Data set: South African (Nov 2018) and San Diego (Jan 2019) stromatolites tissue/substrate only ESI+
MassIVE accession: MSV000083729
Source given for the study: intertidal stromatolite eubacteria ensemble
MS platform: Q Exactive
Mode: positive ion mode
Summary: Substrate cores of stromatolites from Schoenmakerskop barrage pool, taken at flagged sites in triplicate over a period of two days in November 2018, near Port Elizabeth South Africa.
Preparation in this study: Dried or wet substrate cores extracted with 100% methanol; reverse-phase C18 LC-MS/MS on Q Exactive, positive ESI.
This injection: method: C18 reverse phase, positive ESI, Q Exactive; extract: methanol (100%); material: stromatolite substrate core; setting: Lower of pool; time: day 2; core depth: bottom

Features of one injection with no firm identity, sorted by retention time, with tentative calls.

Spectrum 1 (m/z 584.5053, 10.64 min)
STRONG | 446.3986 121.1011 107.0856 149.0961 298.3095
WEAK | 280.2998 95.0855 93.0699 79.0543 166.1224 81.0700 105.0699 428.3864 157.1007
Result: Ranked ion formulas (unconfirmed): C38H66NO3+ (score 0.52, explains 94%). Under C38H66NO3+: assigned ions: 446.3986 C29H52NO2+, 298.3095 C19H40NO+, 280.2998 C19H38N+, 166.1224 C10H16NO+, 157.1007 C12H13+, 149.0961 C10H13O+, 121.1011 C9H13+, 107.0856 C8H11+, 105.0699 C8H9+, 95.0855 C7H11+, 93.0699 C7H9+, 81.0700 C6H9+, 79.0543 C6H7+.

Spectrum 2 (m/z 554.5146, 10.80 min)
STRONG | 278.2841 [C19H36N+]
WEAK | 266.2837 [C18H36N+] 518.4926 [C34H64NO2+ (2 H2O lost)] 119.0855 [C9H11+] 81.0699 [C6H9+] 296.2939 [C19H38NO+] 536.5043 [C34H66NO3+ (H2O lost)] 95.0856 [C7H11+] 105.0697 [C8H9+] 157.1016 [C12H13+] 109.1011 [C8H13+] 93.0697 [C7H9+] 506.4923 [C33H64NO2+ (CH4O2 lost)] 145.1009 [C11H13+]
Result: Probably Cer 34:1;O3, C34H67NO4, as [M+H]+.

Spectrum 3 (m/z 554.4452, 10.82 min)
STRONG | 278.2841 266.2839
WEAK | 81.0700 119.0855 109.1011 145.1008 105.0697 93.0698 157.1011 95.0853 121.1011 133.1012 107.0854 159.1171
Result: Low-mass fragments fit 159.1171 C12H15+, 157.1011 C12H13+, 145.1008 C11H13+, 133.1012 C10H13+, 121.1011 C9H13+, 119.0855 C9H11+, 109.1011 C8H13+, 107.0854 C8H11+, 105.0697 C8H9+, 95.0853 C7H11+, 93.0698 C7H9+, 81.0700 C6H9+.

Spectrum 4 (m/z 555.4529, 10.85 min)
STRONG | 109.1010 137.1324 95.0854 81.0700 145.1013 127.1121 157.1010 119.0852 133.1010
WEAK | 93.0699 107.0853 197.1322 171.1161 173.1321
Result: Low-mass fragments fit 173.1321 C13H17+, 171.1161 C13H15+, 157.1010 C12H13+, 145.1013 C11H13+, 137.1324 C10H17+, 133.1010 C10H13+, 127.1121 C8H15O+, 119.0852 C9H11+, 109.1010 C8H13+, 107.0853 C8H11+, 95.0854 C7H11+, 93.0699 C7H9+, 81.0700 C6H9+. Ranked ion formulas (unconfirmed): C35H59N2O3+ (score 0.41, explains 97%).

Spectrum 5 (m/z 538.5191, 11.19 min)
STRONG | 520.5082 [C34H66NO2+ (H2O lost)] 538.5192 [C34H68NO3+ (precursor)] 242.2483 [C15H32NO+] 296.2934 [C19H38NO+]
WEAK | 81.0700 [C6H9+] 107.0854 [C8H11+] 95.0854 [C7H11+] 278.2829 [C19H36N+] 314.3047 [C19H40NO2+] 93.0699 [C7H9+] 97.1011 [C7H13+] 109.1011 [C8H13+] 135.1168 [C10H15+] 79.0546 [C6H7+]
Result: A weak lead: Cer 34:1;O2, C34H67NO3, [M+H]+.

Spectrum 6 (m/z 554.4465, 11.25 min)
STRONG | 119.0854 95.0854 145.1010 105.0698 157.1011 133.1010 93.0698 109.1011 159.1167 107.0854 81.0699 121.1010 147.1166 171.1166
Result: Low-mass fragments fit 171.1166 C13H15+, 159.1167 C12H15+, 157.1011 C12H13+, 147.1166 C11H15+, 145.1010 C11H13+, 133.1010 C10H13+, 121.1010 C9H13+, 119.0854 C9H11+, 109.1011 C8H13+, 107.0854 C8H11+, 105.0698 C8H9+, 95.0854 C7H11+, 93.0698 C7H9+, 81.0699 C6H9+. Ranked ion formulas (unconfirmed): C38H56N3+ (score 0.13, explains 100%).

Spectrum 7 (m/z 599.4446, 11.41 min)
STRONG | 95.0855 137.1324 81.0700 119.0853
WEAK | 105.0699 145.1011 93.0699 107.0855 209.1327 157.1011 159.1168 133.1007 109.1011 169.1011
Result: Ranked ion formulas (unconfirmed): C41H59O3+ (score 0.53, explains 100%); C34H64O6P+ (score 0.24, explains 100%). The first would be C41H58O3 as [M+H]+. Under C41H59O3+: fragment formulas: 209.1327 C16H17+, 169.1011 C13H13+, 159.1168 C12H15+, 157.1011 C12H13+, 145.1011 C11H13+, 137.1324 C10H17+, 133.1007 C10H13+, 119.0853 C9H11+, 109.1011 C8H13+, 107.0855 C8H11+, 105.0699 C8H9+, 95.0855 C7H11+, 93.0699 C7H9+, 81.0700 C6H9+.

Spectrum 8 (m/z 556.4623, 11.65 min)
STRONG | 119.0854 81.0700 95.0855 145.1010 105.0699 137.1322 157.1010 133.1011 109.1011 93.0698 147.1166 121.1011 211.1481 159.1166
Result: Low-mass fragments fit 159.1166 C12H15+, 157.1010 C12H13+, 147.1166 C11H15+, 145.1010 C11H13+, 137.1322 C10H17+, 133.1011 C10H13+, 121.1011 C9H13+, 119.0854 C9H11+, 109.1011 C8H13+, 105.0699 C8H9+, 95.0855 C7H11+, 93.0698 C7H9+, 81.0700 C6H9+. Ranked ion formulas (unconfirmed): C38H58N3+ (score 0.14, explains 100%).
